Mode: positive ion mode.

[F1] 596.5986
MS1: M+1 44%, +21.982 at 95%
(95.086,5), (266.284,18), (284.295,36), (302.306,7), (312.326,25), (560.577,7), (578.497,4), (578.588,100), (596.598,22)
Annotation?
Ion formula C38H78NO3+; adduct and structure open. RT 738 s. CE 25.

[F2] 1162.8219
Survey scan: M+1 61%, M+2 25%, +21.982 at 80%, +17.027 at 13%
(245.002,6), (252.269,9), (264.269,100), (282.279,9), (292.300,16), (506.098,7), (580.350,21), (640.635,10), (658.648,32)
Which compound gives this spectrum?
Tentatively iGb3Cer d18:1/26:1, CCCCCCCCC=CCCCCCCCCCCCCCCCC(=O)NC(COC1OC(CO)C(OC2OC(CO)C(O)C(OC3OC(CO)C(O)C(O)C3O)C2O)C(O)C1O)C(O)C=CCCCCCCCCCCCCC or a related isomer (C62H115NO18, [M+H]+). Confidence 0.53. RT 736 s. CE 25.
Chance of each structure for C62H115NO18 [M+H]+: CCCCCCCCC=CCCCCCCCCCCCCCCCC(=O)NC(COC1OC(CO)C(OC2OC(CO)C(OC3OC(CO)C(O)C(O)C3O)C(O)C2O)C(O)C1O)C(O)C=CCCCCCCCCCCCCC (0.11); iGb3Cer d18:1/26:1, CCCCCCCCC=CCCCCCCCCCCCCCCCC(=O)NC(COC1OC(CO)C(OC2OC(CO)C(O)C(OC3OC(CO)C(O)C(O)C3O)C2O)C(O)C1O)C(O)C=CCCCCCCCCCCCCC (0.08); something else (0.81)

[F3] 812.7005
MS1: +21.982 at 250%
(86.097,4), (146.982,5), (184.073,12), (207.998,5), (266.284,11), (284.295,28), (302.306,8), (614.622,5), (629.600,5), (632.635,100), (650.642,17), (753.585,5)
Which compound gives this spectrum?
Ion formula C48H94NO8+; adduct and structure open. RT 735 s. CE 25.

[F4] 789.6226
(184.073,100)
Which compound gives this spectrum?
[M+H]+ of PC 36:1, C44H86NO8P. What was isolated is the M+1 isotope of that ion. Confidence 0.91. The spectrum may be mixed. RT 735 s. CE 25.

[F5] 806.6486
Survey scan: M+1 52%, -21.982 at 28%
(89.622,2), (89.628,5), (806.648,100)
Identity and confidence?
Ion formula C46H89NNaO8+; adduct and structure open. Another ion of the same compound would help confirm this. RT 724 s. CE 25.

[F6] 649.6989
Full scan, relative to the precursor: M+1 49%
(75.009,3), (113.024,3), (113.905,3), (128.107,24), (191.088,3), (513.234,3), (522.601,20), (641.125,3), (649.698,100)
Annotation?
Small ions: 128.107 C7H14NO+, 113.024 C5H5O3+. No confident formula. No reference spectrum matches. RT 736 s. CE 25.

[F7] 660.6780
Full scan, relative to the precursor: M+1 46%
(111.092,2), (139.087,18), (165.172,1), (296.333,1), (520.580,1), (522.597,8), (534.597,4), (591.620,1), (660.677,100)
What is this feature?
Small ions: 139.087 C7H11N2O+, 111.092 C6H11N2+. No confident formula. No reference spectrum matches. RT 735 s. CE 25.

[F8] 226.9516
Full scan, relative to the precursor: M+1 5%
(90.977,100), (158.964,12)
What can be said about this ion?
Probably not a sample metabolite as such: salt cluster ion, C3HO4F3Na3+. Confidence 0.97. RT 731 s. CE 25.

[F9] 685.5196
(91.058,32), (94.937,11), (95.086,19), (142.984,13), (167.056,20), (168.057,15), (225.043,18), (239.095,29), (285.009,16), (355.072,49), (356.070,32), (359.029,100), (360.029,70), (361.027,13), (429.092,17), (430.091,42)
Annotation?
Likely siloxane background ion. Confidence 0.95. The spectrum may be mixed. RT 733 s. CE 25.

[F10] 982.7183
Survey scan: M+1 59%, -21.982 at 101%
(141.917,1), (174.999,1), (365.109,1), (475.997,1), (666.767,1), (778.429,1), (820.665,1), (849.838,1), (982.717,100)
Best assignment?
Ion formula C53H101NNaO13+; adduct and structure open. Another ion of the same compound would help confirm this. RT 726 s. CE 25.

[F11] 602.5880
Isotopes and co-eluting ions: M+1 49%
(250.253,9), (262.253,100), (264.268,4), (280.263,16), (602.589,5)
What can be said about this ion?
Ion formula C40H76NO2+; adduct and structure open. RT 724 s. CE 25.

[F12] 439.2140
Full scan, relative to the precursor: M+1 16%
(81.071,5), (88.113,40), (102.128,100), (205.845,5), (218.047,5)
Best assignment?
Small ions: 102.128 C6H16N+, 88.113 C5H14N+, 81.071 C6H9+. No confident formula. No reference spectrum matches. RT 734 s. CE 25.

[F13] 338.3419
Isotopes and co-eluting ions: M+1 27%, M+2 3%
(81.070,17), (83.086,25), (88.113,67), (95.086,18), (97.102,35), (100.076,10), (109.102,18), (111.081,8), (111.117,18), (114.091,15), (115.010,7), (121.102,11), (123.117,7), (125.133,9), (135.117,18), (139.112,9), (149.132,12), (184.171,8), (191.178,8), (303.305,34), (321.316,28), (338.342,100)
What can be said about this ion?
Precursor loses NH3 to 321.316. Probably FA 22:1 amide, C22H43NO, as [M+H]+. Confidence 0.82. RT 738 s. CE 25.

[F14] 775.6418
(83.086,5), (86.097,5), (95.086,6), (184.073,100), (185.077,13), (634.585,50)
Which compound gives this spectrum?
[M+H]+ of PC O-36:1, C44H88NO7P. What was isolated is the M+1 isotope of that ion. Confidence 0.90. The spectrum may be mixed. RT 725 s. CE 25.

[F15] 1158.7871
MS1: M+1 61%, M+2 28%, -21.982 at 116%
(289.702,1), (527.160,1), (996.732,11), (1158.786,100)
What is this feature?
Best ion formula, uncertain: C60H113NNaO18+. A better scan would help confirm this. RT 737 s. CE 25.

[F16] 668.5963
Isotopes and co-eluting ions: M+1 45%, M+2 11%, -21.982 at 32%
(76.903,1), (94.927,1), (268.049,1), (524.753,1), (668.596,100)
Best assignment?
Likely inorganic or metal-containing ion. Confidence 0.65. RT 730 s. CE 25.

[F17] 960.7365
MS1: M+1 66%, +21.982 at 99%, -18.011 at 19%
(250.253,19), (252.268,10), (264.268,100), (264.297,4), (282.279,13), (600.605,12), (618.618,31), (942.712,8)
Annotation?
Ion formula C53H102NO13+; adduct and structure open. RT 726 s. CE 25.

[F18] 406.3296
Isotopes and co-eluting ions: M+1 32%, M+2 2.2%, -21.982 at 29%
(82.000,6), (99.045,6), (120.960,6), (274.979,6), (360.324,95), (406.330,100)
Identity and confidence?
Best ion formula, uncertain: C23H45NNaO3+. Confidence 0.52. RT 726 s. CE 25.
Chance of each structure for C23H45NO3 [M+Na]+: Serinolamide A, CCCCCCCCCCCCCC=CCCC(=O)N(C)C(CO)COC (0.22); something else (0.78)

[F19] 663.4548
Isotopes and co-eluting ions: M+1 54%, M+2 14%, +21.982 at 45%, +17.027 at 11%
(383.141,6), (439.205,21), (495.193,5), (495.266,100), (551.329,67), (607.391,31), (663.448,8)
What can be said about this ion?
[M+H]+ of C42H63O4P, probably Tris(2,4-di-tert-butylphenyl)phosphate, CC(C)(C)c1ccc(OP(=O)(Oc2ccc(C(C)(C)C)cc2C(C)(C)C)Oc2ccc(C(C)(C)C)cc2C(C)(C)C)c(C(C)(C)C)c1. RT 728 s. CE 25.

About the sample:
Mass spectrometer: Thermo Q Exactive Orbitrap
Run type: pooled QC
Method: positive ion mode
Sample: sample source: Renal cancer cells (RCC4) Factor Value[Ion; material: Renal cancer cells (RCC4); chromatography: Reversed phase; ACQUITY UPLC CSH C18 (150 x 2.1mm,1.7um)
Study: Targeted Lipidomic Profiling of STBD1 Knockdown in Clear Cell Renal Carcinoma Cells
